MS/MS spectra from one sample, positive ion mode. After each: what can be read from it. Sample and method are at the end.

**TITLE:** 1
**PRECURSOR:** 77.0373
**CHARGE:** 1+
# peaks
41.002; 35
50.014; 222
51.022; 999 [C4H3+]
52.025; 63
53.001; 41
65.002; 36
-> Tentative composition C6H5+. Possibly formed in the source. Confidence 0.81. Eluted at 7.0 min. CE 20.

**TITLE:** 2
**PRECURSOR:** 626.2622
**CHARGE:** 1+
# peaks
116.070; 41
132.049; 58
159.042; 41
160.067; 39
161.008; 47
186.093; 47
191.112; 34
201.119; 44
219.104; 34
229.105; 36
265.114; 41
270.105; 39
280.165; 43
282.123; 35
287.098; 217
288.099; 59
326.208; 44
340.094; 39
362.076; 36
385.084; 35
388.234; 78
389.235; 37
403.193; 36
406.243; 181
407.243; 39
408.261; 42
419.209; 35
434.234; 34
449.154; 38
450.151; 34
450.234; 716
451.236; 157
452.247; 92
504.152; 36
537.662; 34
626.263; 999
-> Mass differences fit C6H8O6 to 450.234. Small ions: 116.070 C5H10NO2+. Eluted at 7.1 min. CE 20.

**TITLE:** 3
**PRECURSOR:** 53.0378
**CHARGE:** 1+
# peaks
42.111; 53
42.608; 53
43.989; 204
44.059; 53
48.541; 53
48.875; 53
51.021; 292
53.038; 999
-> The ion is C4H5+. Possibly formed in the source. Eluted at 7.0 min. CE 20.

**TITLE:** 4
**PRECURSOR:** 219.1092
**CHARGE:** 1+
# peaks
42.033; 401 [C2H4N+]
43.019; 255 [C2H3O+]
44.049; 594 [C2H6N+]
51.023; 150 [C4H3+]
53.036; 54
53.044; 201
55.053; 134 [C4H7+]
56.059; 192
56.941; 196
56.965; 188
57.069; 313 [C4H9+]
58.028; 234 [C2H4NO+]
58.960; 105
65.037; 205 [C5H5+]
66.046; 176
67.054; 38
67.979; 167
72.044; 130 [C3H6NO+]
74.059; 263 [C3H8NO+]
77.037; 176 [C6H5+]
84.043; 150 [C4H6NO+]
91.053; 418 [C7H7+]
99.073; 38
103.051; 230 [C3H7N2O2+]
118.065; 242 [C8H8N+]
120.079; 999 [C8H10N+]
121.083; 380
122.082; 205
144.079; 146 [C10H10N+]
146.098; 205
161.056; 167
161.094; 205 [C11H13O+]
162.077; 276
174.089; 79 [C11H12NO+]
190.083; 176 [C11H12NO2+]
203.141; 163
-> The ion is C12H15N2O2+. This scan alone may not settle the call. Confidence 0.94. Eluted at 7.1 min. CE 20.

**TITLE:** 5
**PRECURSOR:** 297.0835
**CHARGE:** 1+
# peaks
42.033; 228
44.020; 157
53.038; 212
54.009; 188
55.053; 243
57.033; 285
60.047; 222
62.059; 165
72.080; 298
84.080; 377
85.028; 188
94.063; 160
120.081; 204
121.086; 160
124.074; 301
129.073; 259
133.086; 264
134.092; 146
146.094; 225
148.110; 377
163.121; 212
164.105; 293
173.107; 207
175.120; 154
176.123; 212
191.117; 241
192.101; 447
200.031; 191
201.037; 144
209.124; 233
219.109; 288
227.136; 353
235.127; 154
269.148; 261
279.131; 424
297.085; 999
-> Tentative composition C14H12F3N2O2+. This spectrum alone may not be enough to confirm it. Some main peaks are unassigned, so the spectrum may be mixed. Eluted at 7.1 min. CE 20.

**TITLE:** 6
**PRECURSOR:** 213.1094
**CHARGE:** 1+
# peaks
41.038; 992 [C3H5+]
42.033; 338
44.984; 68
53.038; 390 [C4H5+]
69.035; 330 [C4H5O+]
69.045; 75
69.070; 796 [C5H9+]
81.077; 225
83.088; 218
85.027; 999 [C4H5O2+]
108.078; 390
115.051; 68
122.095; 428
136.074; 376
140.048; 300
140.963; 68
176.037; 346
189.075; 68
-> Tentative composition C11H17O4+. This scan alone may not settle the call. Confidence 0.85. Eluted at 7.1 min. CE 20.

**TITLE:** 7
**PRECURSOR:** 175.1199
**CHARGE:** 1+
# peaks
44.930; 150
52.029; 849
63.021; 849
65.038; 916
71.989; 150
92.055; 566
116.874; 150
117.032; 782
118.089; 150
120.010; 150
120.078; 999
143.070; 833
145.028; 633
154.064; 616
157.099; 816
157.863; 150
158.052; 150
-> Tentative formulas, best first: C11H15N2+, score 0.36. Eluted at 7.1 min. CE 20.

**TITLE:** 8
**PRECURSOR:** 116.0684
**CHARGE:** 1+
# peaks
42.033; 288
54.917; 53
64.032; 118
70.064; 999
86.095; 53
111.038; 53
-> Mass differences fit CH2O2 to 70.064. Small ions: 70.064 C4H8N+, 42.033 C2H4N+. Eluted at 7.1 min. CE 20.

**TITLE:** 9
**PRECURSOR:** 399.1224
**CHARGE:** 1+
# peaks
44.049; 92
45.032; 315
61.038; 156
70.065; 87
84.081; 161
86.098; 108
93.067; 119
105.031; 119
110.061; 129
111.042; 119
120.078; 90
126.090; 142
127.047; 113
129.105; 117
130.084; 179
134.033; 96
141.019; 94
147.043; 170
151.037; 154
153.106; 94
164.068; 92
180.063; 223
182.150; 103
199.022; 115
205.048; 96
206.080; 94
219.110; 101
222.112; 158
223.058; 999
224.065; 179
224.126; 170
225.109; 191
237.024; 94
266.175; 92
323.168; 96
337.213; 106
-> Small ions: 110.061 C6H8NO+, 86.098 C5H12N+, 84.081 C5H10N+, 70.065 C4H8N+, 45.032 C2H5O+, 44.049 C2H6N+. Eluted at 7.1 min. CE 20.

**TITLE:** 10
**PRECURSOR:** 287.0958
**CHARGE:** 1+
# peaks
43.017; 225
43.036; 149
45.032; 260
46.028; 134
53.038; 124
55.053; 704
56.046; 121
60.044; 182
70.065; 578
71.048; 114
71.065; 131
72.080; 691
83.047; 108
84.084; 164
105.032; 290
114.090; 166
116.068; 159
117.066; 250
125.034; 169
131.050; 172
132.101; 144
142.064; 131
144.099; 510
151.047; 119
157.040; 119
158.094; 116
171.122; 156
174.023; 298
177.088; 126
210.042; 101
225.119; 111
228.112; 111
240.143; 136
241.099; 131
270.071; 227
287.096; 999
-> Mass differences fit NH3 to 270.071. Small ions: 72.080 C4H10N+, 70.065 C4H8N+, 60.044 C2H6NO+, 55.053 C4H7+, 45.032 C2H5O+, 43.017 C2H3O+. Eluted at 7.1 min. CE 20.

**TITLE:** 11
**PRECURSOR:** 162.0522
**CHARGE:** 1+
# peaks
42.036; 181
43.017; 252 [C2H3O+]
51.022; 500 [C4H3+]
53.038; 999 [C4H5+]
64.041; 49
73.050; 49
77.042; 252
104.046; 192
105.032; 467 [C7H5O+]
118.038; 252
118.094; 209
131.045; 192
134.147; 49
162.053; 494 [precursor]
-> Tentative composition C9H8NO2+. This scan alone may not settle the call. Confidence 0.75. Eluted at 7.1 min. CE 20.

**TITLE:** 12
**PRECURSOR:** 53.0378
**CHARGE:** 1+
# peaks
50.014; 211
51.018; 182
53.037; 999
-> Tentative composition C4H5+. Possibly formed in the source. Eluted at 7.0 min. CE 20.

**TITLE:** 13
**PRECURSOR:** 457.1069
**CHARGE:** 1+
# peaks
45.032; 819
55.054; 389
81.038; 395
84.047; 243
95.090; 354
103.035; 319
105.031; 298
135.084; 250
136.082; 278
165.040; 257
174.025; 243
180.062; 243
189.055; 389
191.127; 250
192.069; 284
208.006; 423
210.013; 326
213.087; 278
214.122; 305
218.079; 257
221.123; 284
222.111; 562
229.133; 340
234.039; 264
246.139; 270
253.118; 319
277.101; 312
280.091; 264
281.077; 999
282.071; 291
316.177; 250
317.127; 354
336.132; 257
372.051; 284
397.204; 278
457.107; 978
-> Mass differences fit C6H8O6 to 281.077. Small ions: 55.054 C4H7+, 45.032 C2H5O+. Eluted at 7.1 min. CE 20.

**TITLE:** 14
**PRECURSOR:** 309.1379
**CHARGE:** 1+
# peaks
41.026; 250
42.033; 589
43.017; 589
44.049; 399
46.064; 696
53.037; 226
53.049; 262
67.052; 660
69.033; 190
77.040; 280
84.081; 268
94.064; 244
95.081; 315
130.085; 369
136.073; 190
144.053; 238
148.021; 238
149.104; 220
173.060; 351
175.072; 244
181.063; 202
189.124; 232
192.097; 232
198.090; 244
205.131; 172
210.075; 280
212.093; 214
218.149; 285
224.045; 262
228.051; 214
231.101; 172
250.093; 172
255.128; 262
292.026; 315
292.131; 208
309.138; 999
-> Small ions: 84.081 C5H10N+, 46.064 C2H8N+, 44.049 C2H6N+, 43.017 C2H3O+, 42.033 C2H4N+. Eluted at 7.1 min. CE 20.

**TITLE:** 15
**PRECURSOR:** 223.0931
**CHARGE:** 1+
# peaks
42.034; 185
43.017; 274 [C2H3O+]
44.014; 153
45.032; 328 [C2H5O+]
46.065; 426
53.037; 321 [C4H5+]
55.017; 172 [C3H3O+]
55.053; 134 [C4H7+]
56.050; 140
60.044; 999
66.046; 156
77.037; 315 [C6H5+]
81.032; 146 [C5H5O+]
83.048; 137 [C5H7O+]
91.052; 150 [C7H7+]
101.022; 178 [C4H5O3+]
103.052; 439
103.079; 64
106.048; 156
106.057; 159
119.060; 115
120.044; 115
123.042; 175 [C7H7O2+]
131.048; 922 [C9H7O+]
132.080; 172
137.058; 261 [C8H9O2+]
145.098; 134
147.049; 111
160.074; 156
161.058; 223 [C10H9O2+]
163.073; 261 [C10H11O2+]
164.078; 150
177.138; 121
178.080; 92
204.099; 86
208.031; 83
-> Tentative composition C12H15O4+. This scan alone may not settle the call. Confidence 0.83. Eluted at 7.1 min. CE 20.
Candidates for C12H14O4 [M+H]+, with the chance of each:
- Diglycidyl resorcinol ether, c1cc(OCC2CO2)cc(OCC2CO2)c1, p=36%
- not listed, p=64%

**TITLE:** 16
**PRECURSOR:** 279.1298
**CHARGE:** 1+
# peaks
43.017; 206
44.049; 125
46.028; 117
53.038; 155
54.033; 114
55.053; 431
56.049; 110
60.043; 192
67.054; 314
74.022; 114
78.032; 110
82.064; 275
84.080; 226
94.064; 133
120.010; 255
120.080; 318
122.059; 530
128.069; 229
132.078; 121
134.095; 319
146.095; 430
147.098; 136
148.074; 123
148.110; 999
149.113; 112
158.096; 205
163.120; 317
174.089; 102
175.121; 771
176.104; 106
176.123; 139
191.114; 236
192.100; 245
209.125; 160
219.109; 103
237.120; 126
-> Mass differences fit C2H2O to 237.120, C2H4O2 to 219.109. Small ions: 84.080 C5H10N+, 74.022 C2H4NO2+, 60.043 C2H6NO+, 56.049 C3H6N+, 55.053 C4H7+, 54.033 C3H4N+, 44.049 C2H6N+, 43.017 C2H3O+. Tentative formulas, best first: C14H19N2O4+, score 0.14. Eluted at 7.1 min. CE 20.

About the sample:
Sample origin: Homo sapiens
Mass spectrometer: Bruker TIMS tof MS
Material: urine
Extract: untreated raw urine
Run details: factor: Metabolite peak Area; sample source: Urine; chromatography: Reversed phase; Bruker Intensity Solo 1.8 C18-2 (2.1 × 100 mm 1.8 μm 90 Å)
Data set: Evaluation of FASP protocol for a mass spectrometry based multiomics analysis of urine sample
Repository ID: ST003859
